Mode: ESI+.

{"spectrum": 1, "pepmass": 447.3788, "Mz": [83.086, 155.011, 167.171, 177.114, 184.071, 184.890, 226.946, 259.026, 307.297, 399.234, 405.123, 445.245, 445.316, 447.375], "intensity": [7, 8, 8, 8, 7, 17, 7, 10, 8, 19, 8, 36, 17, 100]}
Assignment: Small ions: 83.086 C6H11+. RT = 8.7 min

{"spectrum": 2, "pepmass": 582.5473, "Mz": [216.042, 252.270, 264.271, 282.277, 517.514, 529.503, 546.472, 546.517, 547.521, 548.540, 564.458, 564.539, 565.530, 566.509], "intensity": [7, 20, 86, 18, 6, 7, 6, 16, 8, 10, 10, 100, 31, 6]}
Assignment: The ion is C36H72NO4+. This scan alone may not settle the call. RT = 8.7 min

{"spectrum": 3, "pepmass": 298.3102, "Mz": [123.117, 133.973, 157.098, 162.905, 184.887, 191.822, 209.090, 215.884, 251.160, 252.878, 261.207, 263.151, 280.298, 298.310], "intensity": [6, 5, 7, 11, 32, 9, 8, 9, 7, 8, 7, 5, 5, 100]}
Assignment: Ion formula probably C19H40NO+. RT = 8.4 min

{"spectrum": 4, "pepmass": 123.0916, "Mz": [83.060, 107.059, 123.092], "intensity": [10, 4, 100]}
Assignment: Ion C7H11N2+, likely [M+H]+ of C7H10N2; structure open. This scan alone may not settle the call. Estimated probability 0.91. RT = 10.4 min.
Peaks:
  123.092 = C7H11N2+ precursor
  83.060 = C4H7N2+ loss of C3H4
Ranked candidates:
  2-Ethyl-3-methylpyrazine, 9CI, CCc1nccnc1C as [M+H]+ (0.32)
  1-cyclopropyl-1-methylpyrazol-1-ium, C[N+]1(C2CC2)C=CC=N1 as [M]+ (0.05)
  not listed (0.63)

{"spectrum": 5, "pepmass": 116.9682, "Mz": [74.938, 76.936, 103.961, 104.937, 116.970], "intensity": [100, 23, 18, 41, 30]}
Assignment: Reads as inorganic or metal-containing ion. Estimated probability 0.65. RT = 8.5 min

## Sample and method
Sample origin: Homo sapiens
Acquired on: impact
Preparation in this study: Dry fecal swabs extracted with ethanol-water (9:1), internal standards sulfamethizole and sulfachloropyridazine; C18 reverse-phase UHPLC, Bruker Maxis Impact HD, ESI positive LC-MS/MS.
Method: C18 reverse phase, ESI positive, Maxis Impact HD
Extract: ethanol-water (9:1)
Material: feces
Time: day 12
Clinical group: healthy
Dataset: Malawi Legume Study
